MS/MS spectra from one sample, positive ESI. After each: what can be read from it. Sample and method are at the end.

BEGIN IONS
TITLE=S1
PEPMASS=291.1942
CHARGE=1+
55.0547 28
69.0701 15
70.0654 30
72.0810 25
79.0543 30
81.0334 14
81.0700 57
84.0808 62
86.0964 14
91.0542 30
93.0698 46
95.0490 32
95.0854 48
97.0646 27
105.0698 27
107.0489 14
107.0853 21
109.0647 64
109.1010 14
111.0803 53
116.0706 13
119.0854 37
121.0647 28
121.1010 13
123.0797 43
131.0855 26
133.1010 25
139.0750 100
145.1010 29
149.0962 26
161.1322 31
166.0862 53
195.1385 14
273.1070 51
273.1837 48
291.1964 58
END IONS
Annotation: Neutral losses: H2O to 273.1837. Low-mass fragments fit 161.1322 C12H17+, 145.1010 C11H13+, 133.1010 C10H13+, 131.0855 C10H11+, 121.1010 C9H13+, 119.0854 C9H11+, 109.1010 C8H13+, 107.0853 C8H11+, 105.0698 C8H9+, 95.0854 C7H11+, 93.0698 C7H9+, 91.0542 C7H7+, 86.0964 C5H12N+, 84.0808 C5H10N+, 81.0700 C6H9+, 79.0543 C6H7+, 72.0810 C4H10N+, 70.0654 C4H8N+, 69.0701 C5H9+, 55.0547 C4H7+. Often a marker: 91.0542 (benzyl or tropylium), 84.0808 (lysine or pipecolate immonium), 70.0654 (proline immonium); isomers are possible. RT = 2.8 min

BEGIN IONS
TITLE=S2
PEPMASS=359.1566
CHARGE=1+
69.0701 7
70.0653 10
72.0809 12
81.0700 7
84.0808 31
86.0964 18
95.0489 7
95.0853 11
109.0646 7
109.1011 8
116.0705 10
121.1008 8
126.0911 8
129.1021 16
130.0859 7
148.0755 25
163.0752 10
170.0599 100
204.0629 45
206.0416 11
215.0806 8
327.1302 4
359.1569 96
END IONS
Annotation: Ion formula probably C17H24N2NaO5+. A better scan would help confirm this. Estimated probability 0.66. RT = 2.8 min.
Assigned peaks: 359.1569 = C17H24N2NaO5+ (precursor) | 327.1302 = C16H20N2NaO4+ loss of CH4O | 215.0806 = C12H11N2O2+ | 206.0416 = C8H9NNaO4+ | 204.0629 = C9H11NNaO3+ | 170.0599 = C11H8NO+ | 163.0752 = C10H11O2+ | 148.0755 = C9H10NO+ | 129.1021 = C6H13N2O+ | 126.0911 = C7H12NO+ | 121.1008 = C9H13+ | 116.0705 = C5H10NO2+ | 109.1011 = C8H13+ | 109.0646 = C7H9O+ | 95.0853 = C7H11+ | 95.0489 = C6H7O+ | 86.0964 = C5H12N+ | 84.0808 = C5H10N+ | 81.0700 = C6H9+ | 72.0809 = C4H10N+ | 70.0653 = C4H8N+ | 69.0701 = C5H9+

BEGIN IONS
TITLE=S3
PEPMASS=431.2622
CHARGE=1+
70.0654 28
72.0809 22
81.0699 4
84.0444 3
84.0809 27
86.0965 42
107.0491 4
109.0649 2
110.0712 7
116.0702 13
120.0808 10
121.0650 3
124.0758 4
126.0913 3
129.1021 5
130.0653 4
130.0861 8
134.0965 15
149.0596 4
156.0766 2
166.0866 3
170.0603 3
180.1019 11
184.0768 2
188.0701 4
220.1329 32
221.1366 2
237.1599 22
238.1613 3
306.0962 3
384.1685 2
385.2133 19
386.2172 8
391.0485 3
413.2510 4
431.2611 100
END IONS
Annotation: Ranked ion formulas (unconfirmed): C23H35N4O4+ (97% of fragment height). Low-mass fragments fit 134.0965 C9H12N+, 130.0653 C9H8N+, 120.0808 C8H10N+, 116.0702 C5H10NO2+, 86.0965 C5H12N+, 84.0809 C5H10N+, 84.0444 C4H6NO+, 81.0699 C6H9+, 72.0809 C4H10N+, 70.0654 C4H8N+. Often a marker: 120.0808 (phenylalanine immonium), 86.0965 (leucine or isoleucine immonium), 84.0809 (lysine or pipecolate immonium); isomers are possible. RT = 2.8 min

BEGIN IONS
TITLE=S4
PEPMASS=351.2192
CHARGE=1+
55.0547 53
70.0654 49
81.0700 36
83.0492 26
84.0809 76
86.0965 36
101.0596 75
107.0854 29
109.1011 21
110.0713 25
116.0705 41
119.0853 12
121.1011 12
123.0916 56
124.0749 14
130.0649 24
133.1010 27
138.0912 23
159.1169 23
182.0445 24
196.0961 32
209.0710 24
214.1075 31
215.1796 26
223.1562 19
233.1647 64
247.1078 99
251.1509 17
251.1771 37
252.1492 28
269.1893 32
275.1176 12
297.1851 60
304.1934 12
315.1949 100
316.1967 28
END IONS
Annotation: Low-mass fragments fit 159.1169 C12H15+, 133.1010 C10H13+, 130.0649 C9H8N+, 123.0916 C7H11N2+, 121.1011 C9H13+, 119.0853 C9H11+, 116.0705 C5H10NO2+, 109.1011 C8H13+, 107.0854 C8H11+, 86.0965 C5H12N+, 84.0809 C5H10N+, 81.0700 C6H9+, 70.0654 C4H8N+, 55.0547 C4H7+. Often a marker: 130.0649 (indole methylene), 86.0965 (leucine or isoleucine immonium), 84.0809 (lysine or pipecolate immonium); isomers are possible. RT = 2.8 min

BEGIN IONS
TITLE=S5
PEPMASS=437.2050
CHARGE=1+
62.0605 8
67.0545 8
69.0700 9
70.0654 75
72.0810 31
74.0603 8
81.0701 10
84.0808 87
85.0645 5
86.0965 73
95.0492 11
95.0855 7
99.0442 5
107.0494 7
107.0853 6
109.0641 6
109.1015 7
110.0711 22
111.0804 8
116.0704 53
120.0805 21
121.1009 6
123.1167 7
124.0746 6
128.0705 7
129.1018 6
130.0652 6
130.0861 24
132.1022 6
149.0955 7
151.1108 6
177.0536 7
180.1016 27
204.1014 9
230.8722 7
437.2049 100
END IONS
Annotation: Ion C23H30N2NaO5+, likely [M+Na]+ of C23H30N2O5; structure open. Another ion of the same compound would help confirm this. Estimated probability 0.79. RT = 2.8 min.
Assigned peaks: 437.2049 = C23H30N2NaO5+ (precursor) | 204.1014 = C12H14NO2+ | 180.1016 = C10H14NO2+ | 177.0536 = C10H9O3+ | 151.1108 = C10H15O+ | 149.0955 = C10H13O+ | 132.1022 = C6H14NO2+ | 130.0652 = C9H8N+ | 129.1018 = C6H13N2O+ | 128.0705 = C6H10NO2+ | 124.0746 = C7H10NO+ | 123.1167 = C9H15+ | 121.1009 = C9H13+ | 120.0805 = C8H10N+ | 116.0704 = C5H10NO2+ | 111.0804 = C7H11O+ | 109.1015 = C8H13+ | 109.0641 = C7H9O+ | 107.0853 = C8H11+ | 107.0494 = C7H7O+ | 99.0442 = C5H7O2+ | 95.0855 = C7H11+ | 95.0492 = C6H7O+ | 86.0965 = C5H12N+ | 85.0645 = C5H9O+ | 84.0808 = C5H10N+ | 81.0701 = C6H9+ | 74.0603 = C3H8NO+ | 72.0810 = C4H10N+ | 70.0654 = C4H8N+ | 69.0700 = C5H9+ | 67.0545 = C5H7+ | 62.0605 = C2H8NO+

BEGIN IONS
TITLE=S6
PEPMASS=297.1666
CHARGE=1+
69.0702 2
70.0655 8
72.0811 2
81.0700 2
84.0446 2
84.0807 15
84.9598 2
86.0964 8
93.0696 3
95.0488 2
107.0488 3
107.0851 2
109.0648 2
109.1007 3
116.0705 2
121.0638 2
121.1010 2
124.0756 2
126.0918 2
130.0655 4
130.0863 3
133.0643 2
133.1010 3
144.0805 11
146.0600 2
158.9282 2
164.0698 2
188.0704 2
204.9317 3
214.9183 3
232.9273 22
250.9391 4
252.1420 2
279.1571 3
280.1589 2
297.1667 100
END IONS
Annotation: Neutral losses: H2O to 279.1571. Low-mass fragments fit 144.0805 C10H10N+, 133.1010 C10H13+, 121.1010 C9H13+, 116.0705 C5H10NO2+, 109.1007 C8H13+, 107.0851 C8H11+, 93.0696 C7H9+, 86.0964 C5H12N+, 84.0807 C5H10N+, 84.0446 C4H6NO+, 81.0700 C6H9+, 72.0811 C4H10N+, 70.0655 C4H8N+, 69.0702 C5H9+. Often a marker: 86.0964 (leucine or isoleucine immonium), 84.0807 (lysine or pipecolate immonium), 70.0655 (proline immonium); isomers are possible. RT = 2.8 min

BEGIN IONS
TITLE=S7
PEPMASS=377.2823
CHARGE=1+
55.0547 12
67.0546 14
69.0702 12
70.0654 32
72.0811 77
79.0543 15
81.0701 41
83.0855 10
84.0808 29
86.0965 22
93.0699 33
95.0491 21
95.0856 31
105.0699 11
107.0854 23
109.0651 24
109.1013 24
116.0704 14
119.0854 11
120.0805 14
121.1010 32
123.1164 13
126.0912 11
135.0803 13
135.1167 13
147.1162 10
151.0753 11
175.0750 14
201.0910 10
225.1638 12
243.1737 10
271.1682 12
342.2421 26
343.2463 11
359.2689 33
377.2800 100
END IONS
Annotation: Ion formula probably C22H37N2O3+. Estimated probability 0.72. RT = 2.8 min.
Assigned peaks: 377.2800 = C22H37N2O3+ (precursor) | 359.2689 = C22H35N2O2+ loss of H2O | 342.2421 = C22H32NO2+ loss of H2O + NH3 | 243.1737 = C17H23O+ | 201.0910 = C13H13O2+ | 175.0750 = C11H11O2+ | 151.0753 = C9H11O2+ | 147.1162 = C11H15+ | 135.1167 = C10H15+ | 135.0803 = C9H11O+ | 126.0912 = C7H12NO+ | 123.1164 = C9H15+ | 121.1010 = C9H13+ | 120.0805 = C8H10N+ | 119.0854 = C9H11+ | 116.0704 = C5H10NO2+ | 109.1013 = C8H13+ | 109.0651 = C7H9O+ | 107.0854 = C8H11+ | 105.0699 = C8H9+ | 95.0856 = C7H11+ | 95.0491 = C6H7O+ | 93.0699 = C7H9+ | 86.0965 = C5H12N+ | 84.0808 = C5H10N+ | 83.0855 = C6H11+ | 81.0701 = C6H9+ | 79.0543 = C6H7+ | 72.0811 = C4H10N+ | 70.0654 = C4H8N+ | 69.0702 = C5H9+ | 67.0546 = C5H7+ | 55.0547 = C4H7+

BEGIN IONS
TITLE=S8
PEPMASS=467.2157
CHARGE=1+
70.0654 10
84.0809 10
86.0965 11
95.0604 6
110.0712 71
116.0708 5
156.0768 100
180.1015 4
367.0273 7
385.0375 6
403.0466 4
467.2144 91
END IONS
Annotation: Ion formula probably C24H32N2NaO6+. Another ion of the same compound would help confirm this. RT = 2.8 min

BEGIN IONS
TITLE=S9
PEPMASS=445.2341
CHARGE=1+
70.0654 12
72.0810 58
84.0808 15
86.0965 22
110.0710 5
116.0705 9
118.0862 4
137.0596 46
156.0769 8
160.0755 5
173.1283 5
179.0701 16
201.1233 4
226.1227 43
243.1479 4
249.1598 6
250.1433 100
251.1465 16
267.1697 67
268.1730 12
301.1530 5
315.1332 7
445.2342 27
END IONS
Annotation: Tentatively JBIR-94, COc1cc(CCC(=O)NCCCCNC(=O)CCc2ccc(O)c(OC)c2)ccc1O (C24H32N2O6, [M+H]+). Class: Phenols. Estimated probability 0.65. RT = 2.8 min.
Assigned peaks: 445.2342 = C24H33N2O6+ (precursor) | 315.1332 = C17H19N2O4+ | 301.1530 = C17H21N2O3+ | 267.1697 = C14H23N2O3+ | 250.1433 = C14H20NO3+ | 249.1598 = C14H21N2O2+ | 243.1479 = C15H19N2O+ | 226.1227 = C15H16NO+ | 201.1233 = C9H17N2O3+ | 179.0701 = C10H11O3+ | 173.1283 = C8H17N2O2+ | 160.0755 = C10H10NO+ | 137.0596 = C8H9O2+ | 118.0862 = C5H12NO2+ | 116.0705 = C5H10NO2+ | 86.0965 = C5H12N+ | 84.0808 = C5H10N+ | 72.0810 = C4H10N+ | 70.0654 = C4H8N+
Ranked candidates for C24H32N2O6 [M+H]+: JBIR-94, COc1cc(CCC(=O)NCCCCNC(=O)CCc2ccc(O)c(OC)c2)ccc1O: 0.65 | something else: 0.35

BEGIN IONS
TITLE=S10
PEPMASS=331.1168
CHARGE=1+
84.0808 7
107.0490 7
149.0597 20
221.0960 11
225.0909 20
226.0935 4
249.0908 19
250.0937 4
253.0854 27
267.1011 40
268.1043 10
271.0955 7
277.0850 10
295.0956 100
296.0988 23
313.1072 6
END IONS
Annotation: Ion C18H19O6+, likely [M+H]+ of C18H18O6; structure open. Estimated probability 0.89. RT = 2.9 min.
Assigned peaks: 313.1072 = C18H17O5+ loss of H2O | 295.0956 = C18H15O4+ loss of 2 H2O | 277.0850 = C18H13O3+ loss of 3 H2O | 271.0955 = C16H15O4+ loss of C2H4O2 | 267.1011 = C17H15O3+ loss of CH2O2 + H2O | 253.0854 = C16H13O3+ loss of C2H6O3 | 249.0908 = C17H13O2+ loss of CH6O4 | 225.0909 = C15H13O2+ | 221.0960 = C16H13O+ | 149.0597 = C9H9O2+ | 107.0490 = C7H7O+
Ranked candidates for C18H18O6 [M+H]+: O=C(O)CCc1ccc(O)c(-c2cc(CCC(=O)O)ccc2O)c1: 0.26 | O=C(O)CCc1ccc(Oc2cc(CCC(=O)O)ccc2O)cc1: 0.08 | something else: 0.66

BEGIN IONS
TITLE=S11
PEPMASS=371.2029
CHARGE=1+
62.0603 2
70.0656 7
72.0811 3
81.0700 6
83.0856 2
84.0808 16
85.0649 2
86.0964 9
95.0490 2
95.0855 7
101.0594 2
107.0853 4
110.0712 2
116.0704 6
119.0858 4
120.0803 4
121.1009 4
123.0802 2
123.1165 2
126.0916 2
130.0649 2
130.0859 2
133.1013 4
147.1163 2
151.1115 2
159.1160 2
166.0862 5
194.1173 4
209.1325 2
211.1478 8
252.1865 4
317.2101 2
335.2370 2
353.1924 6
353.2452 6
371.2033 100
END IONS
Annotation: Neutral losses: H2O to 353.1924. Low-mass fragments fit 159.1160 C12H15+, 147.1163 C11H15+, 133.1013 C10H13+, 130.0649 C9H8N+, 123.1165 C9H15+, 121.1009 C9H13+, 120.0803 C8H10N+, 119.0858 C9H11+, 116.0704 C5H10NO2+, 107.0853 C8H11+, 95.0855 C7H11+, 86.0964 C5H12N+, 84.0808 C5H10N+, 83.0856 C6H11+, 81.0700 C6H9+, 72.0811 C4H10N+, 70.0656 C4H8N+, 62.0603 C2H8NO+. Often a marker: 120.0803 (phenylalanine immonium), 86.0964 (leucine or isoleucine immonium), 84.0808 (lysine or pipecolate immonium); isomers are possible. RT = 2.9 min

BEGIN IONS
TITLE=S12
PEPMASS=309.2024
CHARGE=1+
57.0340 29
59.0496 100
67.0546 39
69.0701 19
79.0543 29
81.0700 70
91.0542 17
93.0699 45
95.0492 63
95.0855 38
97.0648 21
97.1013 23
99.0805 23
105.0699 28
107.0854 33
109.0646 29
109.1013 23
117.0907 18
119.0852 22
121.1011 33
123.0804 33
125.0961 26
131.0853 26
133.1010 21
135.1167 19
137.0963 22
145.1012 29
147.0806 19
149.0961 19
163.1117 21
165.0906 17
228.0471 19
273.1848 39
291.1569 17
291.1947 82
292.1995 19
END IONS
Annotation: Low-mass fragments fit 109.1013 C8H13+, 107.0854 C8H11+, 105.0699 C8H9+, 97.1013 C7H13+, 95.0855 C7H11+, 93.0699 C7H9+, 91.0542 C7H7+, 81.0700 C6H9+, 79.0543 C6H7+, 69.0701 C5H9+, 67.0546 C5H7+, 59.0496 C3H7O+, 57.0340 C3H5O+. Often a marker: 91.0542 (benzyl or tropylium); isomers are possible. RT = 2.9 min

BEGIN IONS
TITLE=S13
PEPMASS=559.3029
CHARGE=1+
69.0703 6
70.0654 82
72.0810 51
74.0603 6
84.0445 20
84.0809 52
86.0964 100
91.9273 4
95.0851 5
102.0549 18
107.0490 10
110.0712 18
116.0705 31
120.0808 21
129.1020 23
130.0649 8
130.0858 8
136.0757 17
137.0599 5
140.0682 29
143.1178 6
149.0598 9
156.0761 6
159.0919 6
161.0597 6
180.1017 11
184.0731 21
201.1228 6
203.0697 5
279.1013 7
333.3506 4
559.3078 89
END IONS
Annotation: Low-mass fragments fit 156.0761 C6H10N3O2+, 130.0649 C9H8N+, 120.0808 C8H10N+, 116.0705 C5H10NO2+, 102.0549 C4H8NO2+, 86.0964 C5H12N+, 84.0809 C5H10N+, 84.0445 C4H6NO+, 74.0603 C3H8NO+, 72.0810 C4H10N+, 70.0654 C4H8N+, 69.0703 C5H9+. Often a marker: 120.0808 (phenylalanine immonium), 84.0809 (lysine or pipecolate immonium), 84.0445 (glutamate or glutamine fragment); isomers are possible. RT = 2.9 min

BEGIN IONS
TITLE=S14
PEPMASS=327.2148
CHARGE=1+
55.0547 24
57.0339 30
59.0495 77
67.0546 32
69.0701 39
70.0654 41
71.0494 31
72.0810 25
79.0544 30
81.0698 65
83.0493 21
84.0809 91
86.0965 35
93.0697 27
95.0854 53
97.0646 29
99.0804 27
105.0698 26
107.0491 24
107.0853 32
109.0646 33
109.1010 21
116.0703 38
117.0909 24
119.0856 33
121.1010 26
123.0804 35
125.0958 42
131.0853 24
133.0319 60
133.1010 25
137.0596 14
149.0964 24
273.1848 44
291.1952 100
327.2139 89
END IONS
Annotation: Neutral losses: 2 H2O to 291.1952, 3 H2O to 273.1848. Low-mass fragments fit 149.0964 C10H13O+, 133.1010 C10H13+, 131.0853 C10H11+, 121.1010 C9H13+, 119.0856 C9H11+, 116.0703 C5H10NO2+, 109.1010 C8H13+, 107.0853 C8H11+, 105.0698 C8H9+, 95.0854 C7H11+, 93.0697 C7H9+, 86.0965 C5H12N+, 84.0809 C5H10N+, 81.0698 C6H9+, 79.0544 C6H7+, 72.0810 C4H10N+, 70.0654 C4H8N+, 69.0701 C5H9+, 67.0546 C5H7+, 59.0495 C3H7O+, 57.0339 C3H5O+, 55.0547 C4H7+. Often a marker: 86.0965 (leucine or isoleucine immonium), 84.0809 (lysine or pipecolate immonium), 70.0654 (proline immonium); isomers are possible. RT = 2.9 min

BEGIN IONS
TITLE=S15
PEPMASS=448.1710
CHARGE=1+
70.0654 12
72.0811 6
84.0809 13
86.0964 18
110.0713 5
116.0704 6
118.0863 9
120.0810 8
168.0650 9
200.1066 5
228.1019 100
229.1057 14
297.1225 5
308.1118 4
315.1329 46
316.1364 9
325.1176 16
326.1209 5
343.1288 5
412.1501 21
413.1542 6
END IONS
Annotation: Ion formula probably C24H27NNaO6+. Another ion of the same compound would help confirm this. Estimated probability 0.78. RT = 2.9 min.
Assigned peaks: 343.1288 = C21H20NaO3+ | 325.1176 = C21H18NaO2+ | 297.1225 = C20H18NaO+ | 228.1019 = C14H14NO2+ | 200.1066 = C13H14NO+ | 168.0650 = C8H10NO3+ | 120.0810 = C8H10N+ | 118.0863 = C5H12NO2+ | 116.0704 = C5H10NO2+ | 86.0964 = C5H12N+ | 84.0809 = C5H10N+ | 72.0811 = C4H10N+ | 70.0654 = C4H8N+

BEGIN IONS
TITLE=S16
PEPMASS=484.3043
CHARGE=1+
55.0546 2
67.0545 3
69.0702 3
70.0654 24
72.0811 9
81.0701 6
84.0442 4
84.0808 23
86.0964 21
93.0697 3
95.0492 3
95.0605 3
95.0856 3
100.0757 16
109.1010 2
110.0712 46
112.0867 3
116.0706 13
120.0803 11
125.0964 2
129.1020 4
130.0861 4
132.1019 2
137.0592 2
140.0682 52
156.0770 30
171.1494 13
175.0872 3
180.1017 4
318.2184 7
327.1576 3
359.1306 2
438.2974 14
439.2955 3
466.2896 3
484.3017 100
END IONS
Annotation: Ion formula probably C24H42N3O7+. A better scan would help confirm this. Estimated probability 0.55. RT = 2.9 min.
Assigned peaks: 484.3017 = C24H42N3O7+ (precursor) | 466.2896 = C24H40N3O6+ loss of H2O | 438.2974 = C23H40N3O5+ loss of CH2O2 | 318.2184 = C18H28N3O2+ | 180.1017 = C10H14NO2+ | 175.0872 = C10H11N2O+ | 171.1494 = C9H19N2O+ | 156.0770 = C6H10N3O2+ | 137.0592 = C8H9O2+ | 132.1019 = C6H14NO2+ | 129.1020 = C6H13N2O+ | 125.0964 = C8H13O+ | 120.0803 = C8H10N+ | 116.0706 = C5H10NO2+ | 112.0867 = C5H10N3+ | 110.0712 = C5H8N3+ | 109.1010 = C8H13+ | 100.0757 = C5H10NO+ | 95.0856 = C7H11+ | 95.0605 = C5H7N2+ | 95.0492 = C6H7O+ | 93.0697 = C7H9+ | 86.0964 = C5H12N+ | 84.0808 = C5H10N+ | 84.0442 = C4H6NO+ | 81.0701 = C6H9+ | 72.0811 = C4H10N+ | 70.0654 = C4H8N+ | 69.0702 = C5H9+ | 67.0545 = C5H7+ | 55.0546 = C4H7+

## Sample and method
Sample origin: Mus musculus
Acquired on: Q Exactive
Study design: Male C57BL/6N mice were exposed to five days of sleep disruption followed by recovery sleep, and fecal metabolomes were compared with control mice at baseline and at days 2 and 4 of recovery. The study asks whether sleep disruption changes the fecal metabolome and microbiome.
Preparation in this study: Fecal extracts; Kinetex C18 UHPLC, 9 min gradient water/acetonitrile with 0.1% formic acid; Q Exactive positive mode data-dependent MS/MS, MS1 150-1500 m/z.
Sample: strain: C57BL/6N; material: feces; method: C18 UHPLC, Q Exactive, positive mode
Project: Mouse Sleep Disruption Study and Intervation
